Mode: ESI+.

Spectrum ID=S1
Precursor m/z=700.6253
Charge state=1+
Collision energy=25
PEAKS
143.016 [100] = C6H7O2S+,
413.308 [67],
203.074 [49] = C9H15O3S+,
683.595 [20] = C42H83O4S+ (NH3 lost),
115.020 [14] = C5H7OS+,
297.202 [12],
518.552 [12],
471.758 [12],
102.969 [12],
316.110 [11]
Best ion formula, uncertain: C42H86NO4S+. This ion alone may not settle the call. Confidence 0.77. Elutes at 1726 s.

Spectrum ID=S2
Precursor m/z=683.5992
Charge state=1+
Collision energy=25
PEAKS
143.016 [100] = C6H7O2S+,
413.308 [46],
203.073 [42] = C9H15O3S+,
161.026 [21] = C6H9O3S+,
115.021 [13] = C5H7OS+
[M+H]+ of C42H82O4S; a weak lead is octadecyl 3-(3-octadecoxy-3-oxopropyl)sulfanylpropanoate, CCCCCCCCCCCCCCCCCCOC(=O)CCSCCC(=O)OCCCCCCCCCCCCCCCCCC or something close to it. Confidence 0.60. Elutes at 1733 s.
Ranked candidates for C42H82O4S [M+H]+: octadecyl 3-(3-octadecoxy-3-oxopropyl)sulfanylpropanoate, CCCCCCCCCCCCCCCCCCOC(=O)CCSCCC(=O)OCCCCCCCCCCCCCCCCCC: 60% | other: 40%

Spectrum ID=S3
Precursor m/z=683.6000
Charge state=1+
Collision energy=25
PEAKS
143.016 [100] = C6H7O2S+,
203.073 [36] = C9H15O3S+,
413.308 [33],
161.026 [17] = C6H9O3S+,
115.021 [16] = C5H7OS+,
131.052 [5] = C6H11OS+
[M+H]+ of C42H82O4S; a weak lead is octadecyl 3-(3-octadecoxy-3-oxopropyl)sulfanylpropanoate, CCCCCCCCCCCCCCCCCCOC(=O)CCSCCC(=O)OCCCCCCCCCCCCCCCCCC or something close to it. Confidence 0.60. Elutes at 1679 s.
Ranked candidates for C42H82O4S [M+H]+: octadecyl 3-(3-octadecoxy-3-oxopropyl)sulfanylpropanoate, CCCCCCCCCCCCCCCCCCOC(=O)CCSCCC(=O)OCCCCCCCCCCCCCCCCCC: 60% | other: 40%

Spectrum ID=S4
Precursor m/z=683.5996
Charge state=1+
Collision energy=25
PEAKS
143.016 [100] = C6H7O2S+,
203.073 [38] = C9H15O3S+,
413.308 [32],
115.021 [19] = C5H7OS+,
161.026 [17] = C6H9O3S+,
414.311 [4]
[M+H]+ of C42H82O4S; a weak lead is octadecyl 3-(3-octadecoxy-3-oxopropyl)sulfanylpropanoate, CCCCCCCCCCCCCCCCCCOC(=O)CCSCCC(=O)OCCCCCCCCCCCCCCCCCC or something close to it. Confidence 0.59. Elutes at 1649 s.
Ranked candidates for C42H82O4S [M+H]+: octadecyl 3-(3-octadecoxy-3-oxopropyl)sulfanylpropanoate, CCCCCCCCCCCCCCCCCCOC(=O)CCSCCC(=O)OCCCCCCCCCCCCCCCCCC: 59% | other: 41%

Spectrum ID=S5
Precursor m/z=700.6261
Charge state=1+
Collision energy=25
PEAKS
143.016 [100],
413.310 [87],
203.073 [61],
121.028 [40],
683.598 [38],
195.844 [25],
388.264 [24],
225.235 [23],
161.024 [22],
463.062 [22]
Best ion formula, uncertain: C42H86NO4S+. This ion alone may not settle the call. Elutes at 1706 s.

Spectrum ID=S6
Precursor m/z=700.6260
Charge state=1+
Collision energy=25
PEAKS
143.015 [100] = C6H7O2S+,
413.308 [71],
203.073 [24] = C9H15O3S+,
683.602 [23],
161.025 [14] = C6H9O3S+,
115.021 [13] = C5H7OS+,
696.185 [7],
126.164 [7],
251.239 [7],
315.659 [6]
Best ion formula, uncertain: C42H86NO4S+. This ion alone may not settle the call. Confidence 0.77. Elutes at 1640 s.

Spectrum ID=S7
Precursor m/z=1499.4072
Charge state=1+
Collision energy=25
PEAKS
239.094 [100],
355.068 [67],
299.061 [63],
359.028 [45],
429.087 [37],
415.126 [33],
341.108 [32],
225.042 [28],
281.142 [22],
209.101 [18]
Reads as siloxane background ion. Confidence 0.95. Elutes at 1635 s.

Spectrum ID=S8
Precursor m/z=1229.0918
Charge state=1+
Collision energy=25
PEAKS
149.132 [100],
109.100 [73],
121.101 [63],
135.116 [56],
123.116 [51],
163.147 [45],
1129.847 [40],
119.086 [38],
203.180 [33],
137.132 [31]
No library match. No confident formula. Elutes at 1712 s.

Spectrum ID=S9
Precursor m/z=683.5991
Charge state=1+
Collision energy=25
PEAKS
143.016 [100] = C6H7O2S+,
203.073 [52] = C9H15O3S+,
413.309 [44],
161.026 [21] = C6H9O3S+,
115.021 [17] = C5H7OS+,
683.597 [5] = C42H83O4S+ precursor
[M+H]+ of C42H82O4S; a weak lead is octadecyl 3-(3-octadecoxy-3-oxopropyl)sulfanylpropanoate, CCCCCCCCCCCCCCCCCCOC(=O)CCSCCC(=O)OCCCCCCCCCCCCCCCCCC or something close to it. Confidence 0.60. Elutes at 1678 s.
Ranked candidates for C42H82O4S [M+H]+: octadecyl 3-(3-octadecoxy-3-oxopropyl)sulfanylpropanoate, CCCCCCCCCCCCCCCCCCOC(=O)CCSCCC(=O)OCCCCCCCCCCCCCCCCCC: 60% | other: 40%

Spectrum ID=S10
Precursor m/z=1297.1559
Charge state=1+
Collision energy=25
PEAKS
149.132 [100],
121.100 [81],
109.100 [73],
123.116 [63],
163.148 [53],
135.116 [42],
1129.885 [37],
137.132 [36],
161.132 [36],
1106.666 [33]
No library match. No confident formula. Elutes at 1736 s.

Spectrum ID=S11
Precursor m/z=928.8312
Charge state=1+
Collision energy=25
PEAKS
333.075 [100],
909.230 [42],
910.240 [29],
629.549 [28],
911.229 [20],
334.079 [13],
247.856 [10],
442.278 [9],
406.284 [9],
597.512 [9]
Best ion formula, uncertain: C59H110NO6+. Elutes at 1656 s.

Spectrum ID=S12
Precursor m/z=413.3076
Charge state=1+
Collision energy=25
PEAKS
143.016 [100] = C6H7O2S+,
203.073 [58] = C9H15O3S+,
413.309 [29] = C24H45O3S+ precursor,
115.021 [27] = C5H7OS+,
161.026 [17] = C6H9O3S+,
145.993 [5],
102.060 [5],
332.165 [4]
Best ion formula, uncertain: C24H45O3S+. May be an in-source fragment. Confidence 0.75. Elutes at 1661 s.

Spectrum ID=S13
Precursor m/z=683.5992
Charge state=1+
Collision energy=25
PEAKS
143.016 [100] = C6H7O2S+,
203.073 [59] = C9H15O3S+,
413.308 [45],
161.026 [20] = C6H9O3S+,
115.021 [19] = C5H7OS+
[M+H]+ of C42H82O4S; a weak lead is octadecyl 3-(3-octadecoxy-3-oxopropyl)sulfanylpropanoate, CCCCCCCCCCCCCCCCCCOC(=O)CCSCCC(=O)OCCCCCCCCCCCCCCCCCC or something close to it. Confidence 0.59. Elutes at 1729 s.
Ranked candidates for C42H82O4S [M+H]+: octadecyl 3-(3-octadecoxy-3-oxopropyl)sulfanylpropanoate, CCCCCCCCCCCCCCCCCCOC(=O)CCSCCC(=O)OCCCCCCCCCCCCCCCCCC: 59% | other: 41%

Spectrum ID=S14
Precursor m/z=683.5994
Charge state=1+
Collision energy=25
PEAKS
143.016 [100] = C6H7O2S+,
413.308 [42],
203.073 [40] = C9H15O3S+,
161.026 [17] = C6H9O3S+,
115.021 [16] = C5H7OS+,
683.600 [4] = C42H83O4S+ precursor
[M+H]+ of C42H82O4S; a weak lead is octadecyl 3-(3-octadecoxy-3-oxopropyl)sulfanylpropanoate, CCCCCCCCCCCCCCCCCCOC(=O)CCSCCC(=O)OCCCCCCCCCCCCCCCCCC or something close to it. Confidence 0.60. Elutes at 1620 s.
Ranked candidates for C42H82O4S [M+H]+: octadecyl 3-(3-octadecoxy-3-oxopropyl)sulfanylpropanoate, CCCCCCCCCCCCCCCCCCOC(=O)CCSCCC(=O)OCCCCCCCCCCCCCCCCCC: 60% | other: 40%

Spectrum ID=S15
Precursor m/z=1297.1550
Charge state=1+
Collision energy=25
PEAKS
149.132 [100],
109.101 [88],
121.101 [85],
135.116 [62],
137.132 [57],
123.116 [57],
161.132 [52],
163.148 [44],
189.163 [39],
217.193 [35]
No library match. No confident formula. Elutes at 1732 s.

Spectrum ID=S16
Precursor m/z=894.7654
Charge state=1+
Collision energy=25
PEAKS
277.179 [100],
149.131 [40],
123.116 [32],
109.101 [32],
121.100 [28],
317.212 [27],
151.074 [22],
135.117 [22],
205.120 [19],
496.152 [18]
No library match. No confident formula. Elutes at 1670 s.

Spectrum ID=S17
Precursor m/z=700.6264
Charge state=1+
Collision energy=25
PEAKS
143.016 [100] = C6H7O2S+,
413.308 [95],
203.073 [51] = C9H15O3S+,
683.605 [44],
161.026 [34] = C6H9O3S+,
121.028 [26] = C7H5O2+,
489.545 [18],
187.848 [17],
115.021 [17] = C5H7OS+,
165.921 [14]
Best ion formula, uncertain: C42H86NO4S+. This ion alone may not settle the call. Confidence 0.77. Elutes at 1718 s.

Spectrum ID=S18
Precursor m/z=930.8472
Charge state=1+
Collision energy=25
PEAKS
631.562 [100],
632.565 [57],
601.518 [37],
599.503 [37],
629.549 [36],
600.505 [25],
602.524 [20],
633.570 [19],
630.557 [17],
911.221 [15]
Likely formula C59H108O6 ([M+NH4]+, ion C59H112NO6+). Elutes at 1674 s.

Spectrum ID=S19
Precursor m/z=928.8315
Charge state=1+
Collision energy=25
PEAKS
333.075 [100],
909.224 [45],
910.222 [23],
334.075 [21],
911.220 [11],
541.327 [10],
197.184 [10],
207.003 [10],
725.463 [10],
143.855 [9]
Ion formula C59H110NO6+; adduct and structure open. A better scan would help confirm this. Elutes at 1659 s.

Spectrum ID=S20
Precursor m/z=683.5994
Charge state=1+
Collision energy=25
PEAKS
143.016 [100] = C6H7O2S+,
203.073 [63] = C9H15O3S+,
413.308 [43],
161.026 [22] = C6H9O3S+,
115.021 [19] = C5H7OS+,
683.597 [6] = C42H83O4S+ precursor
[M+H]+ of C42H82O4S; a weak lead is octadecyl 3-(3-octadecoxy-3-oxopropyl)sulfanylpropanoate, CCCCCCCCCCCCCCCCCCOC(=O)CCSCCC(=O)OCCCCCCCCCCCCCCCCCC or something close to it. Confidence 0.60. Elutes at 1653 s.
Ranked candidates for C42H82O4S [M+H]+: octadecyl 3-(3-octadecoxy-3-oxopropyl)sulfanylpropanoate, CCCCCCCCCCCCCCCCCCOC(=O)CCSCCC(=O)OCCCCCCCCCCCCCCCCCC: 60% | other: 40%

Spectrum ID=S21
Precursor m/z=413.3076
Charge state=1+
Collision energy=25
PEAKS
143.016 [100] = C6H7O2S+,
115.021 [21] = C5H7OS+,
413.306 [16] = C24H45O3S+ precursor,
203.073 [16] = C9H15O3S+,
161.026 [12] = C6H9O3S+
Best ion formula, uncertain: C24H45O3S+. May be an in-source fragment. Confidence 0.72. Elutes at 1664 s.

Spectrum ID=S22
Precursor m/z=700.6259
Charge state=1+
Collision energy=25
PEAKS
143.016 [100] = C6H7O2S+,
413.308 [73],
203.073 [40] = C9H15O3S+,
683.604 [28],
161.026 [15] = C6H9O3S+,
115.021 [12] = C5H7OS+,
121.027 [8] = C7H5O2+,
251.789 [5],
150.941 [5],
610.083 [5]
Best ion formula, uncertain: C42H86NO4S+. This ion alone may not settle the call. Confidence 0.77. Elutes at 1613 s.

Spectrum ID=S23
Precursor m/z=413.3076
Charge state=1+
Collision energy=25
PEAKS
143.016 [100] = C6H7O2S+,
203.073 [19] = C9H15O3S+,
115.021 [17] = C5H7OS+,
413.308 [14] = C24H45O3S+ precursor,
161.027 [10],
107.015 [4] = C3H7O2S+
Best ion formula, uncertain: C24H45O3S+. May be an in-source fragment. Confidence 0.76. Elutes at 1617 s.

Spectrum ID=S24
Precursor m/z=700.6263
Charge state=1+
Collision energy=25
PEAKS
143.016 [100] = C6H7O2S+,
413.307 [80],
683.598 [41] = C42H83O4S+ (NH3 lost),
121.028 [34] = C7H5O2+,
203.072 [23] = C9H15O3S+,
161.026 [14] = C6H9O3S+,
291.164 [12],
339.778 [12],
398.956 [11],
410.038 [11]
Best ion formula, uncertain: C42H86NO4S+. This ion alone may not settle the call. Confidence 0.77. Elutes at 1686 s.

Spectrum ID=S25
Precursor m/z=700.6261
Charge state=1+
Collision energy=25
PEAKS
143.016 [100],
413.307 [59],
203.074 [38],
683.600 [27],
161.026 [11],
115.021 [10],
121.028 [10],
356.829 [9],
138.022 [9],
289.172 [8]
Best ion formula, uncertain: C42H86NO4S+. This ion alone may not settle the call. Elutes at 1660 s.

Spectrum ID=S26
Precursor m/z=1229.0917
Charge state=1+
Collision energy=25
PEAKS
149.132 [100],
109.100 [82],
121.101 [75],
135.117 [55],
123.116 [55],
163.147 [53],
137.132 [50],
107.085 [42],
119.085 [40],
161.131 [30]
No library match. No confident formula. Elutes at 1705 s.

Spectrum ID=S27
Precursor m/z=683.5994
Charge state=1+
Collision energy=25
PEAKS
143.016 [100] = C6H7O2S+,
203.073 [38] = C9H15O3S+,
413.308 [36],
161.026 [19] = C6H9O3S+,
115.021 [16] = C5H7OS+,
683.604 [4] = C42H83O4S+ precursor
[M+H]+ of C42H82O4S; a weak lead is octadecyl 3-(3-octadecoxy-3-oxopropyl)sulfanylpropanoate, CCCCCCCCCCCCCCCCCCOC(=O)CCSCCC(=O)OCCCCCCCCCCCCCCCCCC or something close to it. Confidence 0.60. Elutes at 1709 s.
Ranked candidates for C42H82O4S [M+H]+: octadecyl 3-(3-octadecoxy-3-oxopropyl)sulfanylpropanoate, CCCCCCCCCCCCCCCCCCOC(=O)CCSCCC(=O)OCCCCCCCCCCCCCCCCCC: 60% | other: 40%

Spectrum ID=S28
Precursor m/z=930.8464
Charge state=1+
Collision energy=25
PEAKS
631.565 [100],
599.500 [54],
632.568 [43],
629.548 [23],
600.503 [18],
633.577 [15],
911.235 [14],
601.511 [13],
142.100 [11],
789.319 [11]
Ion formula C59H112NO6+; adduct and structure open. Elutes at 1680 s.

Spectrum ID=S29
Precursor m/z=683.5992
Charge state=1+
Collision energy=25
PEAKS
143.016 [100] = C6H7O2S+,
203.073 [37] = C9H15O3S+,
413.308 [33],
161.026 [22] = C6H9O3S+,
115.021 [19] = C5H7OS+,
107.016 [4] = C3H7O2S+
[M+H]+ of C42H82O4S; a weak lead is octadecyl 3-(3-octadecoxy-3-oxopropyl)sulfanylpropanoate, CCCCCCCCCCCCCCCCCCOC(=O)CCSCCC(=O)OCCCCCCCCCCCCCCCCCC or something close to it. Confidence 0.60. Elutes at 1629 s.
Ranked candidates for C42H82O4S [M+H]+: octadecyl 3-(3-octadecoxy-3-oxopropyl)sulfanylpropanoate, CCCCCCCCCCCCCCCCCCOC(=O)CCSCCC(=O)OCCCCCCCCCCCCCCCCCC: 60% | other: 40%

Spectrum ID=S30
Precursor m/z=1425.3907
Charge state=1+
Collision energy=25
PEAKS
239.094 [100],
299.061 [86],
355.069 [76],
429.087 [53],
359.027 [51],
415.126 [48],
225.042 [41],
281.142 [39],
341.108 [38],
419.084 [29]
Reads as siloxane background ion. Confidence 0.95. Elutes at 1615 s.

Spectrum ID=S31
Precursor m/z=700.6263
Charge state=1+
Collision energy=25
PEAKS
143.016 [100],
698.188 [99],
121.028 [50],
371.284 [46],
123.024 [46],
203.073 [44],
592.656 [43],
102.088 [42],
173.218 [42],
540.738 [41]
Best ion formula, uncertain: C42H86NO4S+. This ion alone may not settle the call. Elutes at 1687 s.

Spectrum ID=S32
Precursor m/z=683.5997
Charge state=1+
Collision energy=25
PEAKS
143.016 [100] = C6H7O2S+,
203.073 [42] = C9H15O3S+,
413.307 [42] = C24H45O3S+,
161.026 [21] = C6H9O3S+,
115.021 [18] = C5H7OS+,
683.594 [6] = C42H83O4S+ precursor
[M+H]+ of C42H82O4S; a weak lead is octadecyl 3-(3-octadecoxy-3-oxopropyl)sulfanylpropanoate, CCCCCCCCCCCCCCCCCCOC(=O)CCSCCC(=O)OCCCCCCCCCCCCCCCCCC or something close to it. Confidence 0.60. Elutes at 1700 s.
Ranked candidates for C42H82O4S [M+H]+: octadecyl 3-(3-octadecoxy-3-oxopropyl)sulfanylpropanoate, CCCCCCCCCCCCCCCCCCOC(=O)CCSCCC(=O)OCCCCCCCCCCCCCCCCCC: 60% | other: 40%

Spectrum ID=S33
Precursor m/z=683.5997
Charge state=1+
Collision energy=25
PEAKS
143.016 [100] = C6H7O2S+,
203.073 [63] = C9H15O3S+,
413.308 [44],
161.026 [23] = C6H9O3S+,
115.021 [20] = C5H7OS+,
683.590 [7] = C42H83O4S+ precursor
[M+H]+ of C42H82O4S; a weak lead is octadecyl 3-(3-octadecoxy-3-oxopropyl)sulfanylpropanoate, CCCCCCCCCCCCCCCCCCOC(=O)CCSCCC(=O)OCCCCCCCCCCCCCCCCCC or something close to it. Confidence 0.59. Elutes at 1704 s.
Ranked candidates for C42H82O4S [M+H]+: octadecyl 3-(3-octadecoxy-3-oxopropyl)sulfanylpropanoate, CCCCCCCCCCCCCCCCCCOC(=O)CCSCCC(=O)OCCCCCCCCCCCCCCCCCC: 59% | other: 41%

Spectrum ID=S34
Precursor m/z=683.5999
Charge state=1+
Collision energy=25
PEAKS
143.016 [100] = C6H7O2S+,
413.308 [42],
203.073 [40] = C9H15O3S+,
115.021 [19] = C5H7OS+,
161.026 [19] = C6H9O3S+,
683.602 [5] = C42H83O4S+ precursor
[M+H]+ of C42H82O4S; a weak lead is octadecyl 3-(3-octadecoxy-3-oxopropyl)sulfanylpropanoate, CCCCCCCCCCCCCCCCCCOC(=O)CCSCCC(=O)OCCCCCCCCCCCCCCCCCC or something close to it. Confidence 0.60. Elutes at 1631 s.
Ranked candidates for C42H82O4S [M+H]+: octadecyl 3-(3-octadecoxy-3-oxopropyl)sulfanylpropanoate, CCCCCCCCCCCCCCCCCCOC(=O)CCSCCC(=O)OCCCCCCCCCCCCCCCCCC: 60% | other: 40%

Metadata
Organism: Hevea confusa
MS platform: Thermo LTQ XL
This injection: method: positive mode, reversed phase C18; material: latex; sample source: Latex; species: H. confusa; chromatography: Reversed phase; CERI L-column3 C18 Metal-Free column (100 x 2mm, 2µm)
Project: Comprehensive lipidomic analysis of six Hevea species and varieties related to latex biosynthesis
